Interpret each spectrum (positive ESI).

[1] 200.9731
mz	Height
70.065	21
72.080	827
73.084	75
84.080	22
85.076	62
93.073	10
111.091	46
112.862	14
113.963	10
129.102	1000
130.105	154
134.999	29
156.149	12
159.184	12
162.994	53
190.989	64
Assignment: Reads as calcium adduct ion (CaC8H3NO3+). A better scan would help confirm this. (p = 0.87). Eluted at 0.5 min.

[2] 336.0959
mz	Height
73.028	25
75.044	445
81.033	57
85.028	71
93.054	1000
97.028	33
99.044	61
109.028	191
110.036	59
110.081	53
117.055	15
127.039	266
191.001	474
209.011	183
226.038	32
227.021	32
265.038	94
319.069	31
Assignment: Tentatively O=S(=O)(O)CC1OC(OCC(O)CO)C(O)C(O)C1O or a related isomer (C9H18O10S, [M+NH4]+). (p = 0.68). Eluted at 0.6 min.
Candidates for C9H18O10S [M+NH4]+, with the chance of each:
- 0.68 O=S(=O)(O)CC1OC(OCC(O)CO)C(O)C(O)C1O
- 0.09 O=S(=O)(O)CC1OC(OC(CO)CO)C(O)C(O)C1O
- 0.23 none of these
Annotated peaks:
- 75.044 = C3H7O2+
- 81.033 = C5H5O+
- 85.028 = C4H5O2+
- 93.054 = C3H9O3+
- 99.044 = C5H7O2+
- 109.028 = C6H5O2+
- 127.039 = C6H7O3+
- 191.001 = C6H7O5S+
- 209.011 = C6H9O6S+
- 265.038 = C9H13O7S+ (loss of H9NO3)

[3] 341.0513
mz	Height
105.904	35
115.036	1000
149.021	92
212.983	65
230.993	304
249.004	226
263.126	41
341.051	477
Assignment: [M+Na]+ of C9H18O10S; probably O=S(=O)(O)CC1OC(OCC(O)CO)C(O)C(O)C1O or a near isomer. (p = 0.71). Eluted at 0.6 min.
Candidates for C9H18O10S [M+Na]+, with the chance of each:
- 0.71 O=S(=O)(O)CC1OC(OCC(O)CO)C(O)C(O)C1O
- 0.13 O=S(=O)(O)CC1OC(OC(CO)CO)C(O)C(O)C1O
- 0.16 none of these
Annotated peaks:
- 115.036 = C3H8NaO3+
- 249.004 = C6H10NaO7S+ (loss of C3H8O3)
- 341.051 = C9H18NaO10S+ (precursor)

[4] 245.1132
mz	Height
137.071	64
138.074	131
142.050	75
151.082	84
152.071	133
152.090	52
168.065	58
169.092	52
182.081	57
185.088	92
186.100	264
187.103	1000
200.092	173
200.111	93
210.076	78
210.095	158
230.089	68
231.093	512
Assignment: Composition C10H17N2O5+; not identified further. A better scan would help confirm this. Some main peaks are unassigned, so the spectrum may be mixed. Eluted at 0.7 min.

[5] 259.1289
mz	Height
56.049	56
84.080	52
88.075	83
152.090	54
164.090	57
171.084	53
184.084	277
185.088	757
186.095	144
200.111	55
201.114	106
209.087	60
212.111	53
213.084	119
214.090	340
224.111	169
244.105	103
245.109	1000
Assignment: Composition C11H19N2O5+; not identified further. A better scan would help confirm this. Some main peaks are unassigned, so the spectrum may be mixed. Eluted at 0.7 min.

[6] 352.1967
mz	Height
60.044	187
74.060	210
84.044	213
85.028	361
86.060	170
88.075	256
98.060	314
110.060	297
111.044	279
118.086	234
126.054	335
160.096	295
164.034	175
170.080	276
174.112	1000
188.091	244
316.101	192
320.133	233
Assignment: Tentative composition C15H30NO8+. (p = 0.65). Eluted at 0.7 min.
Annotated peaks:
- 60.044 = C2H6NO+
- 74.060 = C3H8NO+
- 84.044 = C4H6NO+
- 85.028 = C4H5O2+
- 86.060 = C4H8NO+
- 88.075 = C4H10NO+
- 98.060 = C5H8NO+
- 110.060 = C6H8NO+
- 111.044 = C6H7O2+
- 118.086 = C5H12NO2+
- 126.054 = C6H8NO2+
- 160.096 = C7H14NO3+
- 164.034 = C8H6NO3+
- 170.080 = C8H12NO3+
- 174.112 = C8H16NO3+
- 188.091 = C8H14NO4+

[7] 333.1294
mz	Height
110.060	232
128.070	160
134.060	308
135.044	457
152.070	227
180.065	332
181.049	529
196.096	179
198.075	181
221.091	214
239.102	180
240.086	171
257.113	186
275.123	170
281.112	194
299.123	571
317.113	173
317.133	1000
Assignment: Composition C13H21N2O8+; not identified further. (p = 0.90). Eluted at 0.8 min.
Annotated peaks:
- 110.060 = C6H8NO+
- 128.070 = C6H10NO2+
- 134.060 = C8H8NO+
- 135.044 = C8H7O2+
- 152.070 = C8H10NO2+
- 180.065 = C9H10NO3+
- 181.049 = C9H9O4+
- 196.096 = C10H14NO3+
- 198.075 = C9H12NO4+
- 221.091 = C11H13N2O3+
- 239.102 = C11H15N2O4+ (loss of C2H6O4)
- 240.086 = C11H14NO5+ (loss of C2H7NO3)
- 257.113 = C11H17N2O5+ (loss of C2H4O3)
- 275.123 = C11H19N2O6+ (loss of C2H2O2)

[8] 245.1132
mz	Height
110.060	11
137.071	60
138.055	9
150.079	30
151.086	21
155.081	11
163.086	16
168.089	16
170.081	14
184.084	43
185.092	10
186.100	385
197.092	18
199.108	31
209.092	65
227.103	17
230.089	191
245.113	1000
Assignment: [M+H]+ of C10H16N2O5, probably Palythine, COC1=C(NCC(=O)O)CC(O)(CO)CC1=N. (p = 0.79). Eluted at 0.9 min.
Candidates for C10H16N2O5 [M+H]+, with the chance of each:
- 0.79 Palythine, COC1=C(NCC(=O)O)CC(O)(CO)CC1=N
- 0.21 none of these
Annotated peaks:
- 137.071 = C7H9N2O+
- 151.086 = C8H11N2O+ (loss of C2H6O4)
- 163.086 = C9H11N2O+ (loss of CH6O4)
- 184.084 = C8H12N2O3+•
- 197.092 = C9H13N2O3+ (loss of CH4O2)
- 199.108 = C9H15N2O3+ (loss of CH2O2)
- 209.092 = C10H13N2O3+ (loss of 2 H2O)
- 227.103 = C10H15N2O4+ (loss of H2O)
- 230.089 = C9H14N2O5+•
- 245.113 = C10H17N2O5+ (precursor)

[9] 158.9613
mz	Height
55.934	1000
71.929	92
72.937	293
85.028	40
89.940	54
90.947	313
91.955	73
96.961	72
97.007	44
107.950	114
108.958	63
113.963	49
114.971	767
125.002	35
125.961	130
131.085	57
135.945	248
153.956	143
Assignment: Likely inorganic or metal-containing ion. (p = 0.80). Eluted at 0.9 min.

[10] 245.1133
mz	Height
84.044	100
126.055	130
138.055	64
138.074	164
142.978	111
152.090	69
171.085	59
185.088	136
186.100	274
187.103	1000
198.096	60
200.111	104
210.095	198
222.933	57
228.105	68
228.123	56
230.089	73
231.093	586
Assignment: Composition C10H17N2O5+; not identified further. A better scan would help confirm this. Some main peaks are unassigned, so the spectrum may be mixed. Eluted at 0.9 min.

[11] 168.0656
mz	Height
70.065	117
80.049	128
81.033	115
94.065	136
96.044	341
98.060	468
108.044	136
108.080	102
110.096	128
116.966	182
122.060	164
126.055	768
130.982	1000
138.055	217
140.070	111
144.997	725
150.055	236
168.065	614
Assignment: Composition C8H10NO3+; not identified further. May be an in-source fragment. (p = 1.00). Eluted at 0.9 min.
Annotated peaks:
- 70.065 = C4H8N+ (loss of C4H2O3)
- 80.049 = C5H6N+ (loss of C3H4O3)
- 81.033 = C5H5O+ (loss of C3H5NO2)
- 94.065 = C6H8N+ (loss of C2H2O3)
- 96.044 = C5H6NO+ (loss of C3H4O2)
- 98.060 = C5H8NO+ (loss of C3H2O2)
- 108.044 = C6H6NO+ (loss of C2H4O2)
- 122.060 = C7H8NO+ (loss of CH2O2)
- 126.055 = C6H8NO2+ (loss of C2H2O)
- 138.055 = C7H8NO2+ (loss of CH2O)
- 140.070 = C7H10NO2+ (loss of CO)
- 150.055 = C8H8NO2+ (loss of H2O)
- 168.065 = C8H10NO3+ (precursor)

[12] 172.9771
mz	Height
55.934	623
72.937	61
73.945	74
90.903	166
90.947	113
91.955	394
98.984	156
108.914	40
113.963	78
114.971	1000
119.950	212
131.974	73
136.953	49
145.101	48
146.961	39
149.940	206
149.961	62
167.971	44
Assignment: Likely inorganic or metal-containing ion. (p = 0.80). Eluted at 0.9 min.

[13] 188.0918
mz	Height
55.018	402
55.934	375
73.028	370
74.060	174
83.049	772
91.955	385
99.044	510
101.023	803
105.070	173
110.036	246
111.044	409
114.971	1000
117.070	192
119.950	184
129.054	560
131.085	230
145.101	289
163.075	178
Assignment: Tentative composition C8H14NO4+. (p = 0.86). Eluted at 1.0 min.
Annotated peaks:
- 55.018 = C3H3O+
- 73.028 = C3H5O2+
- 83.049 = C5H7O+
- 99.044 = C5H7O2+ (loss of C3H7NO2)
- 101.023 = C4H5O3+ (loss of C4H9NO)
- 110.036 = C6H6O2+•
- 111.044 = C6H7O2+ (loss of C2H7NO2)
- 129.054 = C6H9O3+ (loss of C2H5NO)

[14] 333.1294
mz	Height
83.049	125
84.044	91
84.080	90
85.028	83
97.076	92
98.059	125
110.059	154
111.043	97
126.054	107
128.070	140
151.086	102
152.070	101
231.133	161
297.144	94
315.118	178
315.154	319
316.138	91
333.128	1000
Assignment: Tentative composition C13H21N2O8+. A better scan would help confirm this. (p = 0.85). Eluted at 1.0 min.
Annotated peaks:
- 83.049 = C5H7O+
- 84.044 = C4H6NO+
- 84.080 = C5H10N+
- 85.028 = C4H5O2+
- 97.076 = C5H9N2+
- 98.059 = C5H8NO+
- 110.059 = C6H8NO+
- 111.043 = C6H7O2+
- 126.054 = C6H8NO2+
- 128.070 = C6H10NO2+
- 151.086 = C8H11N2O+
- 152.070 = C8H10NO2+
- 231.133 = C10H19N2O4+
- 315.118 = C13H19N2O7+ (loss of H2O)
- 333.128 = C13H21N2O8+ (precursor)

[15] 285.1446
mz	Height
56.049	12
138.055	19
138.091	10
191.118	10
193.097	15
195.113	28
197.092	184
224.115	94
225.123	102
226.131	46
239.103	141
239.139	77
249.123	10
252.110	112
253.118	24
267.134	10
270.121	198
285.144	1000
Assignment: [M+H]+ of C13H20N2O5, probably Palythene, CC=CNC1=C(OC)C(=NCC(=O)O)CC(O)(CO)C1. (p = 0.76). Eluted at 1.0 min.
Candidates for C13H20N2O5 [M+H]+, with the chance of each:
- 0.76 Palythene, CC=CNC1=C(OC)C(=NCC(=O)O)CC(O)(CO)C1
- 0.24 none of these
Annotated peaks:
- 56.049 = C3H6N+
- 138.055 = C7H8NO2+
- 138.091 = C8H12NO+
- 191.118 = C11H15N2O+ (loss of C2H6O4)
- 193.097 = C10H13N2O2+ (loss of C3H8O3)
- 195.113 = C10H15N2O2+ (loss of C3H6O3)
- 197.092 = C9H13N2O3+ (loss of C4H8O2)
- 224.115 = C11H16N2O3+•
- 225.123 = C11H17N2O3+ (piece *N=C1CC(O)(CO)CC(NC=CC)=C1OC)
- 226.131 = C11H18N2O3+•
- 239.103 = C11H15N2O4+ (loss of C2H6O)
- 239.139 = C12H19N2O3+ (loss of CH2O2)
- 249.123 = C13H17N2O3+ (loss of 2 H2O)
- 252.110 = C12H16N2O4+•
- 253.118 = C12H17N2O4+ (loss of CH4O)
- 267.134 = C13H19N2O4+ (loss of H2O)
- 270.121 = C12H18N2O5+•
- 285.144 = C13H21N2O5+ (precursor)

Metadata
Instrument: Orbitrap Fusion Lumos
Material: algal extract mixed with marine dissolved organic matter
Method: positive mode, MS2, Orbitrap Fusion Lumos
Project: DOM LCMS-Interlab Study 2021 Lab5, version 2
